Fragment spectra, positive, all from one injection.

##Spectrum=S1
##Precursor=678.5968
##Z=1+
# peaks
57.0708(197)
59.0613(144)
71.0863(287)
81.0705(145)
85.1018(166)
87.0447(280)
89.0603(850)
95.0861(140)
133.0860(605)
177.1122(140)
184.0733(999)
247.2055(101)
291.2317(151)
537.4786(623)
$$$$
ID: Small ions: 95.0861 C7H11+, 89.0603 C4H9O2+, 87.0447 C4H7O2+, 85.1018 C6H13+, 81.0705 C6H9+, 71.0863 C5H11+, 59.0613 C2H7N2+. Possible markers: 89.0603 (polyethylene glycol unit). Energy setting: 25.

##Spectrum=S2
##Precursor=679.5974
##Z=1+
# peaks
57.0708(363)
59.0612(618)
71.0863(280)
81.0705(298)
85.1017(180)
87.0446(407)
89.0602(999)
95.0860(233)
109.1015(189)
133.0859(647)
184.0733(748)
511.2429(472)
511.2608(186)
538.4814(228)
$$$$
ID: Small ions: 109.1015 C8H13+, 95.0860 C7H11+, 89.0602 C4H9O2+, 87.0446 C4H7O2+, 85.1017 C6H13+, 81.0705 C6H9+, 71.0863 C5H11+, 59.0612 C2H7N2+. Possible markers: 89.0602 (polyethylene glycol unit). Energy setting: 25.

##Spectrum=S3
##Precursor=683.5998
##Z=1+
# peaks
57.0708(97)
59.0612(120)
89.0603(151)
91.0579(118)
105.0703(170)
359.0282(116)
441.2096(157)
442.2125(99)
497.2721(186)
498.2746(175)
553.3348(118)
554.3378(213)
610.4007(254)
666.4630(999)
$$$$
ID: Small ions: 105.0703 C8H9+, 89.0603 C4H9O2+, 59.0612 C2H7N2+. Possible markers: 89.0603 (polyethylene glycol unit). Energy setting: 25.

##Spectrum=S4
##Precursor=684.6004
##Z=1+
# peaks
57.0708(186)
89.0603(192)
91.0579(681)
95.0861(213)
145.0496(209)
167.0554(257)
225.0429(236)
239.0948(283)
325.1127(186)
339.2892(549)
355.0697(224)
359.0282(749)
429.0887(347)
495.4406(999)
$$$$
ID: Small ions: 95.0861 C7H11+, 89.0603 C4H9O2+. Possible markers: 89.0603 (polyethylene glycol unit). Energy setting: 25.

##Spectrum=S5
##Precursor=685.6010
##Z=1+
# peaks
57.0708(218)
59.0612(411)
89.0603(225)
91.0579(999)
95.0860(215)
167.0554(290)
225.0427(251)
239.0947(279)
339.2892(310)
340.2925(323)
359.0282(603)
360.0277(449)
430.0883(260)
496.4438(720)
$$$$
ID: Small ions: 95.0860 C7H11+, 89.0603 C4H9O2+, 59.0612 C2H7N2+. Possible markers: 89.0603 (polyethylene glycol unit). Energy setting: 25.

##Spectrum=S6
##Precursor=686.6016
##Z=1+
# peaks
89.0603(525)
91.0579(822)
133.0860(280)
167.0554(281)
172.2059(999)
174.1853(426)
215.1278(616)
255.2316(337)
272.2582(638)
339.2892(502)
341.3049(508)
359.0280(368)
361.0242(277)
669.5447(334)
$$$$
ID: Small ions: 89.0603 C4H9O2+. Possible markers: 89.0603 (polyethylene glycol unit). Energy setting: 25.

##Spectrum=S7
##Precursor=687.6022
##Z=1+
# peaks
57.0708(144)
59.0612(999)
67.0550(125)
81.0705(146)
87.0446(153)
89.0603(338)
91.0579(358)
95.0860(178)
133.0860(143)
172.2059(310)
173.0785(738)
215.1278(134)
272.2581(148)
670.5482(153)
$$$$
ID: Small ions: 95.0860 C7H11+, 89.0603 C4H9O2+, 87.0446 C4H7O2+, 81.0705 C6H9+, 67.0550 C5H7+, 59.0612 C2H7N2+. Possible markers: 89.0603 (polyethylene glycol unit). Energy setting: 25.

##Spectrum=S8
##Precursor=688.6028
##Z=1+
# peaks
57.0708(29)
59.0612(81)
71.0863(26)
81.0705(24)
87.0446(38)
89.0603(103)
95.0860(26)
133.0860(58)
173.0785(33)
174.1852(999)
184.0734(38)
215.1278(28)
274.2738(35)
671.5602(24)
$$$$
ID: Small ions: 89.0603 C4H9O2+, 59.0612 C2H7N2+. Energy setting: 25.

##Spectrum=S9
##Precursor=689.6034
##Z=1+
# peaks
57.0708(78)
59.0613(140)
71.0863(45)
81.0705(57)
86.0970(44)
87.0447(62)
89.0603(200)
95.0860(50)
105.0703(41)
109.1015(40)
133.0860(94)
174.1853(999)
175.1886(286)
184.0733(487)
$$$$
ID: Small ions: 95.0860 C7H11+, 89.0603 C4H9O2+, 87.0447 C4H7O2+, 81.0705 C6H9+, 59.0613 C2H7N2+. Possible markers: 89.0603 (polyethylene glycol unit). Energy setting: 25.

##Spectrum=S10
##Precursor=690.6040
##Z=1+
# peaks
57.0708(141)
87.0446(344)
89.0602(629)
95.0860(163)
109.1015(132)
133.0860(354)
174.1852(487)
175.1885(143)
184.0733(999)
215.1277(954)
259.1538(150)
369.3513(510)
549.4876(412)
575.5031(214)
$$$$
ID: Small ions: 109.1015 C8H13+, 95.0860 C7H11+, 89.0602 C4H9O2+, 87.0446 C4H7O2+. Possible markers: 89.0602 (polyethylene glycol unit). Energy setting: 25.

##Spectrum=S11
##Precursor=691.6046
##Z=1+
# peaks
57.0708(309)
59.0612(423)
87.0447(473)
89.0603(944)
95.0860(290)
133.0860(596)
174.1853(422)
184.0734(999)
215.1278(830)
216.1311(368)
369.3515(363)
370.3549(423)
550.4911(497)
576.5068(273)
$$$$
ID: Small ions: 95.0860 C7H11+, 89.0603 C4H9O2+, 87.0447 C4H7O2+, 59.0612 C2H7N2+. Possible markers: 89.0603 (polyethylene glycol unit). Energy setting: 25.

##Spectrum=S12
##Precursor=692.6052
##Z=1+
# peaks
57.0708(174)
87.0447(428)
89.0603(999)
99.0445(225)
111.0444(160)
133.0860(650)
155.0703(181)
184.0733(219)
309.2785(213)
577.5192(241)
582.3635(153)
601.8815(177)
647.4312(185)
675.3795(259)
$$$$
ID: Small ions: 111.0444 C6H7O2+, 99.0445 C5H7O2+, 89.0603 C4H9O2+, 87.0447 C4H7O2+. Possible markers: 89.0603 (polyethylene glycol unit). Energy setting: 25.

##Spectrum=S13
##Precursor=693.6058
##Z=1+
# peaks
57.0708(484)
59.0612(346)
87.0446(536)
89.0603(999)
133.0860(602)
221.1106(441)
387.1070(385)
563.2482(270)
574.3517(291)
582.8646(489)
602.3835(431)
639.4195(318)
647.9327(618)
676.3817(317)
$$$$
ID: Small ions: 89.0603 C4H9O2+, 87.0446 C4H7O2+, 59.0612 C2H7N2+. Possible markers: 89.0603 (polyethylene glycol unit). Energy setting: 25.

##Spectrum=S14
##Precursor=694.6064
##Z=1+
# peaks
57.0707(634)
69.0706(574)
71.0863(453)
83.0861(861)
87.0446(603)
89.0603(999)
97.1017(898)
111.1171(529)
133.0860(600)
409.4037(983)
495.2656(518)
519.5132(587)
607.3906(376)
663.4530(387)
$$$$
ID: Small ions: 111.1171 C8H15+, 97.1017 C7H13+, 89.0603 C4H9O2+, 87.0446 C4H7O2+, 83.0861 C6H11+, 71.0863 C5H11+, 69.0706 C5H9+, 57.0707 C4H9+. Possible markers: 89.0603 (polyethylene glycol unit). Energy setting: 25.

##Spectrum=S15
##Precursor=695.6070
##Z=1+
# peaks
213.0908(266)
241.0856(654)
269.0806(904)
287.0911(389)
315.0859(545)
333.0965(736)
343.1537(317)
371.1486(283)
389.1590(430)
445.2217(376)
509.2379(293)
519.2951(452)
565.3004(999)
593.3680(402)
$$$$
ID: Unassigned. Energy setting: 25.

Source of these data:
Sample origin: Mus musculus
MS platform: Thermo Q Exactive Plus Orbitrap
This injection: time: 12 weeks; treatment: 50 nm polystyrene nanoplastic; material: liver; dose: 100 mg/kg body weight weekly; sample source: Liver; chromatography: None (Direct infusion)
Project: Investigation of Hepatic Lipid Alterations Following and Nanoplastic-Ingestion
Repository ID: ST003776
